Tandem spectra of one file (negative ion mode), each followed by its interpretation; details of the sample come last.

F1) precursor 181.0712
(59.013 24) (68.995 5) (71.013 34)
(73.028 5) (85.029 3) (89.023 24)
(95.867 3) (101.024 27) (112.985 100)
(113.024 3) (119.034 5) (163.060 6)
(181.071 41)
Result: Likely Mannitol, OCC(O)C(O)C(O)C(O)CO or a close isomer (C6H14O6, [M-H]-). Likely class: Organooxygen compounds. Confidence 0.88. The spectrum may be mixed. Elutes at 2.5 min. Collision energy 57.
Structure candidates for C6H14O6 [M-H]-, most likely first: Mannitol, OCC(O)C(O)C(O)C(O)CO 0.88 | none of these 0.12
Assigned peaks: m/z 59.013 C2H3O2- | m/z 71.013 C3H3O2- | m/z 73.028 C3H5O2- | m/z 89.023 C3H5O3- loss of C3H8O3 | m/z 101.024 C4H5O3- loss of C2H8O3 | m/z 119.034 C4H7O4- loss of C2H6O2 | m/z 163.060 C6H11O5- loss of H2O | m/z 181.071 C6H13O6- (precursor)

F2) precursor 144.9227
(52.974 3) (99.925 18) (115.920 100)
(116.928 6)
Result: Reads as inorganic or metal-containing ion. Confidence 0.80. Elutes at 2.6 min. Collision energy 57.

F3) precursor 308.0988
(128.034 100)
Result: Best ion formula, uncertain: C11H18NO9-. A better scan would help confirm this. Confidence 0.78. Elutes at 2.6 min. Collision energy 57.
Structure candidates for C11H19NO9 [M-H]-, most likely first: NC(CCC(=O)OC1OC(CO)C(O)C(O)C1O)C(=O)O 0.29 | none of these 0.71
Assigned peaks: m/z 128.034 C5H6NO3-

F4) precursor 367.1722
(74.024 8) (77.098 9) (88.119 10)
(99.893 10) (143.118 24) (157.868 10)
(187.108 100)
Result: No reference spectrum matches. Ranked ion formulas (unconfirmed): C14H27N2O9- 0.17. Losses from the precursor: C6H12O6 to 187.108. Elutes at 2.6 min. Collision energy 57.

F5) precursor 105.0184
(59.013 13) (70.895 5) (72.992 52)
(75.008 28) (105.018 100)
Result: Best ion formula, uncertain: C3H5O4-. Confidence 0.85. Elutes at 2.6 min. Collision energy 57.
Assigned peaks: m/z 59.013 C2H3O2- loss of CH2O2 | m/z 72.992 C2HO3- loss of CH4O | m/z 75.008 C2H3O3- loss of CH2O | m/z 105.018 C3H5O4- (precursor)

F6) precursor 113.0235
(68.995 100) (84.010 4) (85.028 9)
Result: Best ion formula, uncertain: C5H5O3-. Possibly formed in the source. Much of the strong signal is not assigned to this ion. The spectrum may be mixed. Elutes at 2.6 min. Collision energy 57.

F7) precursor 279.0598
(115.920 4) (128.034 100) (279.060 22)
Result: [M+Na-2H]- of C10H14N2O6; a weak lead is PyroGlu-Glu, O=C(O)CCC(NC(=O)C1CCC(=O)N1)C(=O)O or something close to it. Likely class: Carboxylic acids and derivatives. Another ion of the same compound would help confirm this. Confidence 0.65. Elutes at 2.6 min. Collision energy 57.
Assigned peaks: m/z 128.034 C5H6NO3- | m/z 279.060 C10H12N2NaO6- (precursor)

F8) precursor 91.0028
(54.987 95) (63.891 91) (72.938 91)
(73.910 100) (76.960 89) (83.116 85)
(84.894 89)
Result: Reads as inorganic or metal-containing ion. Confidence 0.65. Elutes at 2.6 min. Collision energy 57.

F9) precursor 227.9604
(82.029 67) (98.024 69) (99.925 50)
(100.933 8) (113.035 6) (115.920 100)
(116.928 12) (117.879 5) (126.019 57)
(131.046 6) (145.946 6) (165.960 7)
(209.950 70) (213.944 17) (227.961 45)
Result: Reads as inorganic or metal-containing ion. Confidence 0.80. Elutes at 2.6 min. Collision energy 57.

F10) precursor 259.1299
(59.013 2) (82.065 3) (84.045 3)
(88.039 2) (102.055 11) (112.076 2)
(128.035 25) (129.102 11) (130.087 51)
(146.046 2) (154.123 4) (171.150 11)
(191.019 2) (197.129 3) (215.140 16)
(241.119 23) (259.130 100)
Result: [M-H]- of C11H20N2O5; a weak lead is Leu-Glu, CC(C)CC(N)C(=O)NC(CCC(=O)O)C(=O)O or something close to it. Likely class: Carboxylic acids and derivatives. Confidence 0.69. Elutes at 2.6 min. Collision energy 57.
Structure candidates for C11H20N2O5 [M-H]-, most likely first: Leu-Glu, CC(C)CC(N)C(=O)NC(CCC(=O)O)C(=O)O 0.10 | Isoleucylglutamate, CCC(C)C(N)C(=O)NC(CCC(=O)O)C(=O)O 0.07 | none of these 0.83
Assigned peaks: m/z 82.065 C5H8N- | m/z 84.045 C4H6NO- | m/z 102.055 C4H8NO2- | m/z 128.035 C5H6NO3- | m/z 129.102 C6H13N2O- | m/z 130.087 C6H12NO2- | m/z 154.123 C9H16NO- | m/z 171.150 C9H19N2O- loss of C2O4 | m/z 197.129 C10H17N2O2- loss of CH2O3 | m/z 215.140 C10H19N2O3- loss of CO2 | m/z 241.119 C11H17N2O4- loss of H2O | m/z 259.130 C11H19N2O5- (precursor)

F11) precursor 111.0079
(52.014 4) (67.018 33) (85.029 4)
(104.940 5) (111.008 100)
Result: C5H3O3-; most likely C5H4O3 as [M-H]-. No structure assigned. Confidence 0.82. Elutes at 2.6 min. Collision energy 57.
Assigned peaks: m/z 67.018 C4H3O- loss of CO2 | m/z 111.008 C5H3O3- (precursor)

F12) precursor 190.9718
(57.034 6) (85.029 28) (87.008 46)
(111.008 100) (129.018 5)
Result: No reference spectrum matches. No confident formula. The spectrum may be mixed. Elutes at 2.6 min. Collision energy 57.

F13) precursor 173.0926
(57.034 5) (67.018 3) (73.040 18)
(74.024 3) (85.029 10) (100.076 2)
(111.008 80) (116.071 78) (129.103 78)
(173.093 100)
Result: [M-H]- of C7H14N2O3; a weak lead is Gly-Val, CC(C)C(NC(=O)CN)C(=O)O or something close to it. Likely class: Carboxylic acids and derivatives. Confidence 0.69. Elutes at 2.6 min. Collision energy 57.
Structure candidates for C7H14N2O3 [M-H]-, most likely first: Gly-Val, CC(C)C(NC(=O)CN)C(=O)O 0.69 | Glycylnorvaline, CCCC(NC(=O)CN)C(=O)O 0.04 | none of these 0.27
Assigned peaks: m/z 57.034 C3H5O- | m/z 73.040 C2H5N2O- | m/z 85.029 C4H5O2- loss of C3H8N2O | m/z 116.071 C5H10NO2- loss of C2H3NO | m/z 129.103 C6H13N2O- loss of CO2 | m/z 173.093 C7H13N2O3- (precursor)

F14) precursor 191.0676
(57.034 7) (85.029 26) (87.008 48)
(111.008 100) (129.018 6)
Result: Best ion formula, uncertain: C6H11N2O5-. Confidence 0.80. The spectrum may be mixed. Elutes at 2.6 min. Collision energy 57.
Assigned peaks: m/z 57.034 C3H5O- | m/z 85.029 C4H5O2- | m/z 87.008 C3H3O3- | m/z 111.008 C5H3O3- loss of CH8N2O2 | m/z 129.018 C5H5O4- loss of CH6N2O

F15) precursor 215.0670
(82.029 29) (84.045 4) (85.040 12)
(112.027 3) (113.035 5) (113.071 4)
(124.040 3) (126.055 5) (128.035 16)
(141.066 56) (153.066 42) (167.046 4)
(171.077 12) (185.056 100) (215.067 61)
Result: [M-H]- of C8H12N2O5; a weak lead is O=C1CCC(C(=O)NC(CO)C(=O)O)N1 or something close to it. Likely class: Carboxylic acids and derivatives. A better scan would help confirm this. Confidence 0.67. Elutes at 2.6 min. Collision energy 57.
Structure candidates for C8H12N2O5 [M-H]-, most likely first: O=C1CCC(C(=O)NC(CO)C(=O)O)N1 0.67 | none of these 0.33
Assigned peaks: m/z 82.029 C4H4NO- | m/z 84.045 C4H6NO- | m/z 85.040 C3H5N2O- | m/z 113.035 C4H5N2O2- | m/z 113.071 C5H9N2O- | m/z 126.055 C6H8NO2- loss of C2H3NO3 | m/z 128.035 C5H6NO3- loss of C3H5NO2 | m/z 141.066 C6H9N2O2- loss of C2H2O3 | m/z 153.066 C7H9N2O2- loss of CH2O3 | m/z 167.046 C7H7N2O3- loss of CH4O2 | m/z 171.077 C7H11N2O3- loss of CO2 | m/z 185.056 C7H9N2O4- loss of CH2O | m/z 215.067 C8H11N2O5- (precursor)

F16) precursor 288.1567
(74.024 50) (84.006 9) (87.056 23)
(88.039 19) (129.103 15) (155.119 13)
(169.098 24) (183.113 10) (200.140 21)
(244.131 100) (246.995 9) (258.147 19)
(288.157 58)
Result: C12H22N3O5-; most likely C12H23N3O5 as [M-H]-. No structure assigned. Confidence 0.93. Elutes at 2.6 min. Collision energy 57.
Structure candidates for C12H23N3O5 [M-H]-, most likely first: Gly-Ile-Thr, CCC(C)C(NC(=O)CN)C(=O)NC(C(=O)O)C(C)O 0.09 | Leu-Gly-Thr, CC(C)CC(N)C(=O)NCC(=O)NC(C(=O)O)C(C)O 0.05 | Gly-Leu-Thr, CC(C)CC(NC(=O)CN)C(=O)NC(C(=O)O)C(C)O 0.03 | none of these 0.83
Assigned peaks: m/z 74.024 C2H4NO2- | m/z 87.056 C3H7N2O- | m/z 88.039 C3H6NO2- | m/z 129.103 C6H13N2O- | m/z 155.119 C8H15N2O- | m/z 169.098 C8H13N2O2- | m/z 183.113 C9H15N2O2- | m/z 200.140 C9H18N3O2- loss of C3H4O3 | m/z 288.157 C12H22N3O5- (precursor)

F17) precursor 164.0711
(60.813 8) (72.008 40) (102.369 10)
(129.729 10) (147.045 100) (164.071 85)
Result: [M-H]- of C9H11NO2: Phenylalanine, NC(Cc1ccccc1)C(=O)O. Likely class: Carboxylic acids and derivatives. Confidence 0.97. Elutes at 2.6 min. Collision energy 57.
Structure candidates for C9H11NO2 [M-H]-, most likely first: Phenylalanine, NC(Cc1ccccc1)C(=O)O 0.97 | none of these 0.03
Assigned peaks: m/z 72.008 C2H2NO2- loss of C7H8 | m/z 147.045 C9H7O2- loss of NH3 | m/z 164.071 C9H10NO2- (precursor)

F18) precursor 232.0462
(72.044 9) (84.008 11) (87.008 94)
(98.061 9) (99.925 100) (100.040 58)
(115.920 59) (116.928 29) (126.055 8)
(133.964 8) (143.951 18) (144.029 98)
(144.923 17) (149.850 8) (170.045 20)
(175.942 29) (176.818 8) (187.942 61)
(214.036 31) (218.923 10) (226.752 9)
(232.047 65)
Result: C8H10NO7-; most likely C8H11NO7 as [M-H]-. No structure assigned. Elutes at 2.6 min. Collision energy 57.

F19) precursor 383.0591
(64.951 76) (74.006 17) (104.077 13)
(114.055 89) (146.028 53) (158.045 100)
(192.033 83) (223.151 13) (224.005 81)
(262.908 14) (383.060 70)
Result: Best ion formula, uncertain: C12H19N2O8S2-. Likely class: Carboxylic acids and derivatives. Confidence 0.83. Elutes at 2.6 min. Collision energy 57.
Assigned peaks: m/z 64.951 HS2- | m/z 74.006 C2H4NS- | m/z 114.055 C5H8NO2- | m/z 146.028 C5H8NO2S- | m/z 158.045 C6H8NO4- | m/z 192.033 C6H10NO4S- | m/z 224.005 C6H10NO4S2- | m/z 383.060 C12H19N2O8S2- (precursor)

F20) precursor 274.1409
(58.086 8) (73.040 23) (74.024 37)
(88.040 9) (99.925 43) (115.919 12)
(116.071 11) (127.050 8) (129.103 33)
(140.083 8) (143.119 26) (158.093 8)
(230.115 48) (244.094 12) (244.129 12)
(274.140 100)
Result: C11H20N3O5-; most likely C11H21N3O5 as [M-H]-. No structure assigned. Likely class: Carboxylic acids and derivatives. Confidence 0.95. Elutes at 2.6 min. Collision energy 57.
Assigned peaks: m/z 73.040 C2H5N2O- | m/z 74.024 C2H4NO2- | m/z 88.040 C3H6NO2- | m/z 116.071 C5H10NO2- | m/z 127.050 C5H7N2O2- | m/z 129.103 C6H13N2O- | m/z 143.119 C7H15N2O- | m/z 244.094 C9H14N3O5- loss of C2H6 | m/z 244.129 C10H18N3O4- loss of CH2O | m/z 274.140 C11H20N3O5- (precursor)

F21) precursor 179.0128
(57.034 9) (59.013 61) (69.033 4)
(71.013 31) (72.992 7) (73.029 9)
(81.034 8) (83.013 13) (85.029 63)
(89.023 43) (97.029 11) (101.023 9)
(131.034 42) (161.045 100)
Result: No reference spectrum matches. No confident formula. The spectrum may be mixed. Elutes at 2.7 min. Collision energy 57.

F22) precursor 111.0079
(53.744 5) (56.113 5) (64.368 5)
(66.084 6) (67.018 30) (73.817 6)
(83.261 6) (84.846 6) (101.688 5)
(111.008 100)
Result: The ion is C5H3O3-. A better scan would help confirm this. Elutes at 2.7 min. Collision energy 57.

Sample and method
Mass spectrometer: Thermo Q Exactive HF hybrid Orbitrap
Preparation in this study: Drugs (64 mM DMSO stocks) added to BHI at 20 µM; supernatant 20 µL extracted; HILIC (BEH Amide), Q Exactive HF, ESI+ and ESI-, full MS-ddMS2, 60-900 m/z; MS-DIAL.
Run type: medium control
Material: bacterial growth medium
Dose: 20 µM
Treatment: Tolterodinetartrate
Medium: Brain Heart Infusion
Dataset: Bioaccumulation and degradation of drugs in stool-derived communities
